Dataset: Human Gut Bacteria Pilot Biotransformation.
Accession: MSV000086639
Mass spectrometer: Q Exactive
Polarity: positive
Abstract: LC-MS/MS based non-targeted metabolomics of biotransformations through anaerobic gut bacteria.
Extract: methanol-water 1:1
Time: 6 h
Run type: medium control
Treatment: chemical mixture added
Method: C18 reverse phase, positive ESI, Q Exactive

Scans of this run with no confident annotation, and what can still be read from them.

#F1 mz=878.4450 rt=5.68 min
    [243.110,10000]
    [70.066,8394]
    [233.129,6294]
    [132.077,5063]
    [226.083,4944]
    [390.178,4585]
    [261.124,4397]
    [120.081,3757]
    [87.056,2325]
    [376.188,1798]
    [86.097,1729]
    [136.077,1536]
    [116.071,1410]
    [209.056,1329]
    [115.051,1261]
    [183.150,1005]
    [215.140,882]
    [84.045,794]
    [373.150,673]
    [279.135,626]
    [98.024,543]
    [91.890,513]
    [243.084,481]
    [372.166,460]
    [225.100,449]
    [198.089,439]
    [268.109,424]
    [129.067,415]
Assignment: Ion C43H60N9O11+, likely [M+H]+ of C43H59N9O11; structure open.
Assigned peaks: 70.066 C4H8N+; 84.045 C4H6NO+; 86.097 C5H12N+; 87.056 C3H7N2O+; 98.024 C4H4NO2+; 115.051 C4H7N2O2+; 116.071 C5H10NO2+; 120.081 C8H10N+; 129.067 C5H9N2O2+; 132.077 C4H10N3O2+; 136.077 C8H10NO+; 183.150 C10H19N2O+; 198.089 C8H12N3O3+; 209.056 C9H9N2O4+; 215.140 C10H19N2O3+; 226.083 C9H12N3O4+; 233.129 C13H17N2O2+; 243.110 C9H15N4O4+; 261.124 C14H17N2O3+; 268.109 C15H14N3O2+; 372.166 C17H26NO8+; 376.188 C19H26N3O5+

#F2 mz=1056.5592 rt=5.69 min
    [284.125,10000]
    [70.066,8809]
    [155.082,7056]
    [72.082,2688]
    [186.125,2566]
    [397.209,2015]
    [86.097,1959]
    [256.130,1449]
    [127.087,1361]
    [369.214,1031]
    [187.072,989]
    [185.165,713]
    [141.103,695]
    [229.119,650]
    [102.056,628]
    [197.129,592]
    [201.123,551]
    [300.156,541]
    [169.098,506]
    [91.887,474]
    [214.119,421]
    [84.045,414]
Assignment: Best ion formula, uncertain: C46H78N11O17+.
Assigned peaks: 70.066 C4H8N+; 72.082 C4H10N+; 84.045 C4H6NO+; 86.097 C5H12N+; 102.056 C4H8NO2+; 127.087 C6H11N2O+; 141.103 C7H13N2O+; 155.082 C7H11N2O2+; 169.098 C8H13N2O2+; 185.165 C10H21N2O+; 186.125 C8H16N3O2+; 187.072 C7H11N2O4+; 197.129 C10H17N2O2+; 201.123 C9H17N2O3+; 214.119 C9H16N3O3+; 229.119 C10H17N2O4+; 256.130 C11H18N3O4+; 284.125 C12H18N3O5+

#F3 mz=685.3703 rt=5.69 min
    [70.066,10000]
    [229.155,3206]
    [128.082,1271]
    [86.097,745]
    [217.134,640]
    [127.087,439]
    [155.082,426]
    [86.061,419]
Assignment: Best ion formula, uncertain: C33H49N8O8+.
Assigned peaks: 70.066 C4H8N+; 86.061 C4H8NO+; 86.097 C5H12N+; 127.087 C6H11N2O+; 128.082 C5H10N3O+; 155.082 C7H11N2O2+; 217.134 C13H17N2O+; 229.155 C11H21N2O3+

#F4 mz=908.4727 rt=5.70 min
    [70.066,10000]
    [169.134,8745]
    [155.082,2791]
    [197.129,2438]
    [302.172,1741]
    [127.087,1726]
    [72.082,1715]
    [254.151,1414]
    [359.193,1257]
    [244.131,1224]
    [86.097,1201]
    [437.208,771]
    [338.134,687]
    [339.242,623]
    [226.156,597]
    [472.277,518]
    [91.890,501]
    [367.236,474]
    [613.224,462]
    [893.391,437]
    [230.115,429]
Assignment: By mass alone: 169.134 C9H17N2O+, 127.087 C6H11N2O+, 86.097 C5H12N+, 70.066 C4H8N+. Often a marker: 70.066 (proline immonium); isomers are possible. Formula: undetermined. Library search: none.

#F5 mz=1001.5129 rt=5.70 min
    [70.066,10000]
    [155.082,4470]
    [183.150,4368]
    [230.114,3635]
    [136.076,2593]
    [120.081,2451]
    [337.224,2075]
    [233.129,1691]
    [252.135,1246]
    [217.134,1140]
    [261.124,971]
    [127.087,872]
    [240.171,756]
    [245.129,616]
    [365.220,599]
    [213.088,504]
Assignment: Tentatively CCC(C)C(NC(=O)C1CCCN1C(=O)CNC(=O)C1CCCN1C(=O)C(Cc1ccccc1)NC(=O)C1CCCN1C(=O)C(N)Cc1ccc(O)cc1)C(=O)N1CCCC1C(=O)NC(CC(N)=O)C(=O)O or a related isomer (C50H68N10O12, [M+H]+).
Assigned peaks: 70.066 C4H8N+; 120.081 C8H10N+; 127.087 C6H11N2O+; 136.076 C8H10NO+; 155.082 C7H11N2O2+; 183.150 C10H19N2O+; 213.088 C9H13N2O4+; 217.134 C13H17N2O+; 230.114 C9H16N3O4+; 233.129 C13H17N2O2+; 240.171 C12H22N3O2+; 245.129 C14H17N2O2+; 252.135 C12H18N3O3+; 261.124 C14H17N2O3+
Candidates for C50H68N10O12 [M+H]+, with the chance of each: CCC(C)C(NC(=O)C1CCCN1C(=O)CNC(=O)C1CCCN1C(=O)C(Cc1ccccc1)NC(=O)C1CCCN1C(=O)C(N)Cc1ccc(O)cc1)C(=O)N1CCCC1C(=O)NC(CC(N)=O)C(=O)O: 41%; none of these: 59%

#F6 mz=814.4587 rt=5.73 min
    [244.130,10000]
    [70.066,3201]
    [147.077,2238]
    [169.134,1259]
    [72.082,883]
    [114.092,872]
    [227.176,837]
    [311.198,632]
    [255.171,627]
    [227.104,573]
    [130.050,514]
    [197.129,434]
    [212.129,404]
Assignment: Best ion formula, uncertain: C37H64N7O13+.
Assigned peaks: 70.066 C4H8N+; 72.082 C4H10N+; 114.092 C6H12NO+; 130.050 C5H8NO3+; 147.077 C5H11N2O3+; 169.134 C9H17N2O+; 197.129 C10H17N2O2+; 212.129 C11H18NO3+; 227.104 C10H15N2O4+; 227.176 C12H23N2O2+; 244.130 C10H18N3O4+; 255.171 C13H23N2O3+; 311.198 C16H27N2O4+

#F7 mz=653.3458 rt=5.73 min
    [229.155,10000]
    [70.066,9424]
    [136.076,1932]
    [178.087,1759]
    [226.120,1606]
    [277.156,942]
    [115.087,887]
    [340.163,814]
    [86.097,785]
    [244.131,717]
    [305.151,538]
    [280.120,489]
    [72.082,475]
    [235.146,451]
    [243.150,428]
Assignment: By mass alone: 136.076 C8H10NO+, 115.087 C5H11N2O+, 86.097 C5H12N+. Often a marker: 136.076 (tyrosine immonium); isomers are possible. Formula: undetermined. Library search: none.

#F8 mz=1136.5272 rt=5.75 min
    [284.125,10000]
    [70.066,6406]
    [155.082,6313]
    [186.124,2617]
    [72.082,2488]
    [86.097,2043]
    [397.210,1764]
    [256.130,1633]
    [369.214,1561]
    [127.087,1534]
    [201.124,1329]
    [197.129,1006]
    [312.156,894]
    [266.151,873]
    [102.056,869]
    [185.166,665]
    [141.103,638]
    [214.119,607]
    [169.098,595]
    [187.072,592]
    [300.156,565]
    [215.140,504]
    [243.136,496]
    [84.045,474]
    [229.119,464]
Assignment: By mass alone: 169.098 C8H13N2O2+, 155.082 C7H11N2O2+, 141.103 C7H13N2O+, 127.087 C6H11N2O+, 102.056 C4H8NO2+, 86.097 C5H12N+, 72.082 C4H10N+, 70.066 C4H8N+. Often a marker: 86.097 (leucine or isoleucine immonium), 70.066 (proline immonium); isomers are possible. Formula: undetermined. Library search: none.

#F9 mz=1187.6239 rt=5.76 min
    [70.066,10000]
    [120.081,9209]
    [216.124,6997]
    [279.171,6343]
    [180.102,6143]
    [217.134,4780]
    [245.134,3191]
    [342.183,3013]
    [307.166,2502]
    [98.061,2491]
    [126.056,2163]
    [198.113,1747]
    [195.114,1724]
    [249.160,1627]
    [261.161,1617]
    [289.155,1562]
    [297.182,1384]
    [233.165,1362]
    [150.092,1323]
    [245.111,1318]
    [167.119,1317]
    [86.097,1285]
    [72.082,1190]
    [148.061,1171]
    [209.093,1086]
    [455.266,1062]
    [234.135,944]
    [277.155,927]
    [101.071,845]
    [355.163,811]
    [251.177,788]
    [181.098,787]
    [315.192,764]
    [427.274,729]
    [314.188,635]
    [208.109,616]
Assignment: By mass alone: 167.119 C9H15N2O+, 150.092 C9H12NO+, 148.061 C5H10NO4+, 126.056 C6H8NO2+, 120.081 C8H10N+, 101.071 C4H9N2O+, 98.061 C5H8NO+, 86.097 C5H12N+, 72.082 C4H10N+. Often a marker: 120.081 (phenylalanine immonium); isomers are possible. Formula: undetermined. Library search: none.

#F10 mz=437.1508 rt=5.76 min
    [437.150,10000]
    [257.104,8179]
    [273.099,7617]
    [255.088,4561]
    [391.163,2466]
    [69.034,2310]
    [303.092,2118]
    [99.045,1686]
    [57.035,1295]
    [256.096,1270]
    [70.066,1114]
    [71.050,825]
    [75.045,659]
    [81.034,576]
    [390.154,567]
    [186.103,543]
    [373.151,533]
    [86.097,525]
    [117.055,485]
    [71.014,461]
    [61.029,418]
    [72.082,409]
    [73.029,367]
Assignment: By mass alone: 117.055 C5H9O3+, 99.045 C5H7O2+, 86.097 C5H12N+, 81.034 C5H5O+, 75.045 C3H7O2+. Candidate ion formulas, none certain: C19H25N4O6S+, score 0.39. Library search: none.

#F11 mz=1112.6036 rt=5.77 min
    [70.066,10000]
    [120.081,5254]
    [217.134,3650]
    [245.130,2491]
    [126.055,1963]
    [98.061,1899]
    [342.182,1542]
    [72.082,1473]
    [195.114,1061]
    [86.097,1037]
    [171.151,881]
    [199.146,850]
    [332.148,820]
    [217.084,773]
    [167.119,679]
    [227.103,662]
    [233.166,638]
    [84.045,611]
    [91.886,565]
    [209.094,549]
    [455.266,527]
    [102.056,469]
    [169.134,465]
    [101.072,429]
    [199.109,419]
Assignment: By mass alone: 167.119 C9H15N2O+, 126.055 C6H8NO2+, 120.081 C8H10N+, 98.061 C5H8NO+, 72.082 C4H10N+, 70.066 C4H8N+. Often a marker: 120.081 (phenylalanine immonium), 70.066 (proline immonium); isomers are possible. Formula: undetermined. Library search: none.

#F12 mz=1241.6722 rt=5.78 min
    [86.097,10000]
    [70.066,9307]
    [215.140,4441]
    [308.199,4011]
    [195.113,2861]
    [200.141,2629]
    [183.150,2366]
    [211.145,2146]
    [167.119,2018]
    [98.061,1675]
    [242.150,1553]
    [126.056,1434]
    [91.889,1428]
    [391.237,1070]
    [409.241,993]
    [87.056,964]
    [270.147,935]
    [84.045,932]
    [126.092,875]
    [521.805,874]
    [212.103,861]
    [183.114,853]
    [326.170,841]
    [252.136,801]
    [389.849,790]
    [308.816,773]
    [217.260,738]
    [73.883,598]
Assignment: By mass alone: 167.119 C9H15N2O+, 126.092 C7H12NO+, 126.056 C6H8NO2+, 98.061 C5H8NO+, 86.097 C5H12N+, 84.045 C4H6NO+. Often a marker: 86.097 (leucine or isoleucine immonium); isomers are possible. Formula: undetermined. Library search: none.

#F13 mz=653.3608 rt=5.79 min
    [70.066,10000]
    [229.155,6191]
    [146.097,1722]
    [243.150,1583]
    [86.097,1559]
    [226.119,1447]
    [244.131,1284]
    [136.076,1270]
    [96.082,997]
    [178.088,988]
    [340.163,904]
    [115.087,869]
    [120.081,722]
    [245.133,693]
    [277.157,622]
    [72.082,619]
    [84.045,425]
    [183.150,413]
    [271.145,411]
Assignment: Best ion formula, uncertain: C29H49N8O9+. This spectrum alone may not be enough to confirm it.
Assigned peaks: 70.066 C4H8N+; 72.082 C4H10N+; 84.045 C4H6NO+; 86.097 C5H12N+; 96.082 C6H10N+; 115.087 C5H11N2O+; 120.081 C8H10N+; 136.076 C8H10NO+; 146.097 C10H12N+; 178.088 C10H12NO2+; 183.150 C10H19N2O+; 226.119 C10H16N3O3+; 229.155 C11H21N2O3+; 243.150 C15H19N2O+; 271.145 C16H19N2O2+; 277.157 C15H21N2O3+; 340.163 C14H22N5O5+

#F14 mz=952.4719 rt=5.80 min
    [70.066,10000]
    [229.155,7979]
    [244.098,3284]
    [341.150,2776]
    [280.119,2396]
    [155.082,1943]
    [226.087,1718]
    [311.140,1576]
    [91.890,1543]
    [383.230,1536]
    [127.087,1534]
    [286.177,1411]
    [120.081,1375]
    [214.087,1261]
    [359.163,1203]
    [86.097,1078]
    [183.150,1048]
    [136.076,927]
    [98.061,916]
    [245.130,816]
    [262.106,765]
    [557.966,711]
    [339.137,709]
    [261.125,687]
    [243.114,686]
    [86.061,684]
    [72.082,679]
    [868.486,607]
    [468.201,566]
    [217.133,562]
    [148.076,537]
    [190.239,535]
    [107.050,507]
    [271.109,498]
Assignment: Ion C47H66N7O14+, likely [M+H]+ of C47H65N7O14; structure open.
Assigned peaks: 70.066 C4H8N+; 72.082 C4H10N+; 86.061 C4H8NO+; 86.097 C5H12N+; 98.061 C5H8NO+; 107.050 C7H7O+; 120.081 C8H10N+; 127.087 C6H11N2O+; 136.076 C8H10NO+; 148.076 C9H10NO+; 155.082 C7H11N2O2+; 183.150 C10H19N2O+; 214.087 C13H12NO2+; 226.087 C14H12NO2+; 229.155 C11H21N2O3+; 243.114 C14H15N2O2+; 244.098 C14H14NO3+; 245.130 C14H17N2O2+; 261.125 C14H17N2O3+; 262.106 C10H12N7O2+; 271.109 C15H15N2O3+; 280.119 C14H18NO5+; 286.177 C13H24N3O4+; 311.140 C18H19N2O3+; 339.137 C20H15N6+; 341.150 C19H21N2O4+; 359.163 C20H19N6O+; 868.486 C44H66N7O11+

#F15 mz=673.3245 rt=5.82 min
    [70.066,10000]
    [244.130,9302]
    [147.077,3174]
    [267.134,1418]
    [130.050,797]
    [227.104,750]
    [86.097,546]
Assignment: By mass alone: 147.077 C5H11N2O3+, 130.050 C5H8NO3+, 86.097 C5H12N+. Formula: undetermined. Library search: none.

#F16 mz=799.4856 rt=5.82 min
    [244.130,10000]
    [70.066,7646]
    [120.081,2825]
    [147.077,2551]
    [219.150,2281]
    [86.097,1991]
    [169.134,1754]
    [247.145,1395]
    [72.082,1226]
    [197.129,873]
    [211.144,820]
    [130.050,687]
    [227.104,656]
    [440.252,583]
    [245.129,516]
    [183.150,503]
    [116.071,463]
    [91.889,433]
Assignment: By mass alone: 169.134 C9H17N2O+, 147.077 C5H11N2O3+, 130.050 C5H8NO3+, 120.081 C8H10N+, 86.097 C5H12N+, 70.066 C4H8N+. Often a marker: 120.081 (phenylalanine immonium), 86.097 (leucine or isoleucine immonium), 70.066 (proline immonium); isomers are possible. Formula: undetermined. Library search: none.
